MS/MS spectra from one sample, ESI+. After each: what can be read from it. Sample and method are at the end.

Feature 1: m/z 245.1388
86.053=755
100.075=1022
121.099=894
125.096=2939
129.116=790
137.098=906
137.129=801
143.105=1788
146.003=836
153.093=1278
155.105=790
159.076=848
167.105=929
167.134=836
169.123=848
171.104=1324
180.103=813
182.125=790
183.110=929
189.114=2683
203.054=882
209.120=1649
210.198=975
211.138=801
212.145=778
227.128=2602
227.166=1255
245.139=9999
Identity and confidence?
Tentative composition C12H21O5+. A better scan would help confirm this. Eluted at 181 s.

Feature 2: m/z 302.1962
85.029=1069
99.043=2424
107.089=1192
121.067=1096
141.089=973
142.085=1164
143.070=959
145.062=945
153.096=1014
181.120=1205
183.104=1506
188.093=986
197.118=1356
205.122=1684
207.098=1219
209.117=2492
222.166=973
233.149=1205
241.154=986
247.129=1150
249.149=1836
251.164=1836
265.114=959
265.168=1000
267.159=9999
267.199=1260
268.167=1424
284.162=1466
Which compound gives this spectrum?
Composition C15H28NO5+; not identified further. A better scan would help confirm this. Eluted at 181 s.
Fragment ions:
267.159: C15H23O4+ loss of H2O + NH3
249.149: C15H21O3+ loss of 2 H2O + NH3
209.117: C12H17O3+ loss of C3H11NO2
197.118: C11H17O3+
188.093: C8H14NO4+
183.104: C10H15O3+
143.070: C7H11O3+
121.067: C8H9O+
85.029: C4H5O2+

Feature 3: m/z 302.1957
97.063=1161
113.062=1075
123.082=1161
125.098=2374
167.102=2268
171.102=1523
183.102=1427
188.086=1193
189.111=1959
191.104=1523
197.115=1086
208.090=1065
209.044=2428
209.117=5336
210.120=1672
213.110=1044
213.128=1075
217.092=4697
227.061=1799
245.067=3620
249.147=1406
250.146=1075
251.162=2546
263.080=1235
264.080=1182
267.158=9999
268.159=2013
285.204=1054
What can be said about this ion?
Composition C15H28NO5+; not identified further. A better scan would help confirm this. Eluted at 183 s.

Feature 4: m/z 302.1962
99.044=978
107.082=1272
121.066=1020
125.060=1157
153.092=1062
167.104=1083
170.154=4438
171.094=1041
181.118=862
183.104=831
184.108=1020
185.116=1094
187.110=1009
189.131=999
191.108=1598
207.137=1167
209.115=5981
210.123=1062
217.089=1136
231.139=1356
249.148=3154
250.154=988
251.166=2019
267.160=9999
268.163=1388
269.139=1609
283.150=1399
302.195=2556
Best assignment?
Composition C15H28NO5+; not identified further. A better scan would help confirm this. Eluted at 186 s.

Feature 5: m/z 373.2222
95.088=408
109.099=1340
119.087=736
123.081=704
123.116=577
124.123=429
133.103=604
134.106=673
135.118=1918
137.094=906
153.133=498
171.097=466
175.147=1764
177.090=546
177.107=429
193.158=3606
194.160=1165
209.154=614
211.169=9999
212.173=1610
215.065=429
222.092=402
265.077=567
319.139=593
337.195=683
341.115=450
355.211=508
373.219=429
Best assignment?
Likely formula C19H32O7 ([M+H]+, ion C19H33O7+). A better scan would help confirm this. Eluted at 186 s.
Fragment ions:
355.211: C19H31O6+ loss of H2O
211.169: C13H23O2+
209.154: C13H21O2+
193.158: C13H21O+
135.118: C10H15+
133.103: C10H13+
123.081: C8H11O+
119.087: C9H11+

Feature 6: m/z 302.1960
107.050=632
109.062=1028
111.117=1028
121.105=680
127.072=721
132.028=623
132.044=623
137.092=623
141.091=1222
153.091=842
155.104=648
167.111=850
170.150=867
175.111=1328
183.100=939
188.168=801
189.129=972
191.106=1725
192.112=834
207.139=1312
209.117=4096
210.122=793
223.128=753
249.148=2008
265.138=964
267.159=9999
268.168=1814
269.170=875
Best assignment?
Tentative composition C15H28NO5+. Eluted at 187 s.
Fragment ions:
267.159: C15H23O4+ loss of H2O + NH3
249.148: C15H21O3+ loss of 2 H2O + NH3
209.117: C12H17O3+ loss of C3H11NO2
207.139: C13H19O2+ loss of C2H9NO3
189.129: C13H17O+
188.168: C10H22NO2+
153.091: C9H13O2+
141.091: C8H13O2+
132.044: C8H6NO+
111.117: C8H15+
107.050: C7H7O+

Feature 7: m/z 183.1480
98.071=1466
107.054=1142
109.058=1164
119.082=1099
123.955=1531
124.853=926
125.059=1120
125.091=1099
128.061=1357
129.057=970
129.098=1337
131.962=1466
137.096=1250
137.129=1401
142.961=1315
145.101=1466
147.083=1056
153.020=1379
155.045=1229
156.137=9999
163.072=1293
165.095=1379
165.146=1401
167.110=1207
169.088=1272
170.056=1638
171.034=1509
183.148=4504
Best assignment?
Neutral losses: HCN to 156.137. No confident formula. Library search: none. Eluted at 188 s.

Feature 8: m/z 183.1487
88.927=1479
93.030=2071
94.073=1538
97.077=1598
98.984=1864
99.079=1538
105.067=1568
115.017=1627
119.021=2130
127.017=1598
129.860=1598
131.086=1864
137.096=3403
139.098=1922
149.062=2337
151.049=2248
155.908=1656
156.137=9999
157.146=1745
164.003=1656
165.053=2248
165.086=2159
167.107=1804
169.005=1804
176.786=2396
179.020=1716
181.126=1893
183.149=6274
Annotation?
Composition C10H19N2O+; not identified further. A better scan would help confirm this. Much of the strong signal is not assigned to this ion. Eluted at 189 s.

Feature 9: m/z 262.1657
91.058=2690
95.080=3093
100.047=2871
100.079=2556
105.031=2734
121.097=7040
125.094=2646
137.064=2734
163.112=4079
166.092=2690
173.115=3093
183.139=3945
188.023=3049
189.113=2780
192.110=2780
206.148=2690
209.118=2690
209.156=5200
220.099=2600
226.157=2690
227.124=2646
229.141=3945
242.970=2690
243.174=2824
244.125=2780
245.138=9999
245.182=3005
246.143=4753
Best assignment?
Tentative composition C12H24NO5+. A better scan would help confirm this. Much of the strong signal is not assigned to this ion. Eluted at 191 s.

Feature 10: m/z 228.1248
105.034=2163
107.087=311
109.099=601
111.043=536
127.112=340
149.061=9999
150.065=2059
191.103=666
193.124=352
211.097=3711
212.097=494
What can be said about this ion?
Likely 2-(2-Hydroxyethoxy)ethyl benzoate, O=C(OCCOCCO)c1ccccc1 (C11H14O4, [M+NH4]+). Class: Benzene and substituted derivatives. Eluted at 198 s.
Ranked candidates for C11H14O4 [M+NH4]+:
2-(2-Hydroxyethoxy)ethyl benzoate, O=C(OCCOCCO)c1ccccc1: 0.73
something else: 0.27
Fragment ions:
211.097: C11H15O4+ loss of NH3
149.061: C9H9O2+ (*CCOC(=O)c1ccccc1)
105.034: C7H5O+ benzoyl

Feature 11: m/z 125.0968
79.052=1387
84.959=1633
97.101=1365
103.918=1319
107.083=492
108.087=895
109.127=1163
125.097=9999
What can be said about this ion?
Tentative composition C8H13O+. Eluted at 198 s.

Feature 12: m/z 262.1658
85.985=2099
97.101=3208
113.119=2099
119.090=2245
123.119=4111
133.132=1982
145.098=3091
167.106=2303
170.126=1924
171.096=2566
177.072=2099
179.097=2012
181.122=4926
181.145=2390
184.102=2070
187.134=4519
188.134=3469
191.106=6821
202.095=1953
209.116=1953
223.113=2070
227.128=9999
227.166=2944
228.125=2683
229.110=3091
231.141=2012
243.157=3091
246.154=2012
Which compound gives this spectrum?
Tentative composition C12H24NO5+. Eluted at 200 s.

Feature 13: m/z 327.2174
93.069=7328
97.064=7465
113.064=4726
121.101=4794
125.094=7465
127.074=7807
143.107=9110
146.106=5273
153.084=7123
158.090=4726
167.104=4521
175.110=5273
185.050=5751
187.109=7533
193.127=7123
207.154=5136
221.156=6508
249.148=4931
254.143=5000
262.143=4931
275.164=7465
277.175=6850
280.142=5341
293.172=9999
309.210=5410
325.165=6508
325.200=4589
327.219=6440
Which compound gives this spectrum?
Tentative composition C18H31O5+. A better scan would help confirm this. Much of the strong signal is not assigned to this ion. Eluted at 201 s.

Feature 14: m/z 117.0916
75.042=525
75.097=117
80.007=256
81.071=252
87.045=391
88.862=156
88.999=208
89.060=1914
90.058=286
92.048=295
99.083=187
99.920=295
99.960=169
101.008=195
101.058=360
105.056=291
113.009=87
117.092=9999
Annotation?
Likely formula C6H12O2 ([M+H]+, ion C6H13O2+). Eluted at 202 s.

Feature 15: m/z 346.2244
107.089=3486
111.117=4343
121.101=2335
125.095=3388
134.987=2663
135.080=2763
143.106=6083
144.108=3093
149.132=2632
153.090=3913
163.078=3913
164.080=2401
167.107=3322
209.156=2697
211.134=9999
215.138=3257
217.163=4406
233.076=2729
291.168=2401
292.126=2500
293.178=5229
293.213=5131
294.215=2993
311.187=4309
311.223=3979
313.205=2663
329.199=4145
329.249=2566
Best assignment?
Tentative composition C17H32NO6+. The call may need more than this one scan. Eluted at 203 s.
Fragment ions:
329.199: C17H29O6+ loss of NH3
311.187: C17H27O5+ loss of H2O + NH3
293.178: C17H25O4+ loss of 2 H2O + NH3
217.163: C15H21O+
211.134: C12H19O3+
209.156: C13H21O2+
167.107: C10H15O2+
163.078: C10H11O2+
149.132: C11H17+
143.106: C8H15O2+
135.080: C9H11O+
121.101: C9H13+
111.117: C8H15+

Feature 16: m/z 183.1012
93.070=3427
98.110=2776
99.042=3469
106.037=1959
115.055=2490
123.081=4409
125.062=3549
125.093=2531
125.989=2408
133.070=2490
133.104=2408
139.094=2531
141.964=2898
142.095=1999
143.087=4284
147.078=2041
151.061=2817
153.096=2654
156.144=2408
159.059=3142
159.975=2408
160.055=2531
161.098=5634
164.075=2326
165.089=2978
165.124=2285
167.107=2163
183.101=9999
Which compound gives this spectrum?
Neutral losses: C2H4O2 to 123.081. No confident formula. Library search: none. Eluted at 203 s.

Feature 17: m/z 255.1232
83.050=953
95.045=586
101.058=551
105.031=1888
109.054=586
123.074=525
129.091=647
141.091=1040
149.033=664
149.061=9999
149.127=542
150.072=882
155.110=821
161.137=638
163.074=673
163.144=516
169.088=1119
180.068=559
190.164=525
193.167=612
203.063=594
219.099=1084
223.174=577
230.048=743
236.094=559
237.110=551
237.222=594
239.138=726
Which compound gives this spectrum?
Likely formula C13H18O5 ([M+H]+, ion C13H19O5+). A better scan would help confirm this. Eluted at 205 s.
Ranked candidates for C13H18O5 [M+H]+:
2-[2-(2-hydroxyethoxy)ethoxy]ethyl benzoate, O=C(OCCOCCOCCO)c1ccccc1: 0.17
something else: 0.83
Fragment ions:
169.088: C9H13O3+ loss of C4H6O2
155.110: C9H15O2+
149.061: C9H9O2+
141.091: C8H13O2+
129.091: C7H13O2+
83.050: C5H7O+

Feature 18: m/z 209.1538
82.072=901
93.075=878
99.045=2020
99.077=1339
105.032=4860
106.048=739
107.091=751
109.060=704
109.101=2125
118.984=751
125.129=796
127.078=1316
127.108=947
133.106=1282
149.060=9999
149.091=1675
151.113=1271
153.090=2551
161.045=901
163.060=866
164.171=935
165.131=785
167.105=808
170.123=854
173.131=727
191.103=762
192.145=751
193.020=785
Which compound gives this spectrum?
Composition C13H21O2+; not identified further. A better scan would help confirm this. Eluted at 207 s.

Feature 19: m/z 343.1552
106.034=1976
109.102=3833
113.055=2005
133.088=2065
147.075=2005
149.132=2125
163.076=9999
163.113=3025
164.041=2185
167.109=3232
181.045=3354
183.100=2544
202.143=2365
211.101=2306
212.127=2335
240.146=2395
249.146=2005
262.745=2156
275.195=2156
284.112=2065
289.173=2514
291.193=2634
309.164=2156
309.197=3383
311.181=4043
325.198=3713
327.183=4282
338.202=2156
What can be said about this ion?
Composition C20H23O5+; not identified further. A better scan would help confirm this. Much of the strong signal is not assigned to this ion. Eluted at 208 s.

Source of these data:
Organism or sample type: Homo sapiens
Mass spectrometer: maXis
Preparation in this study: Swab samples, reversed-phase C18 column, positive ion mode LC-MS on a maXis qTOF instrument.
Material: skin swab, foot
Method: C18 column, positive mode, maXis
Project: Surferbiome Morocco
MassIVE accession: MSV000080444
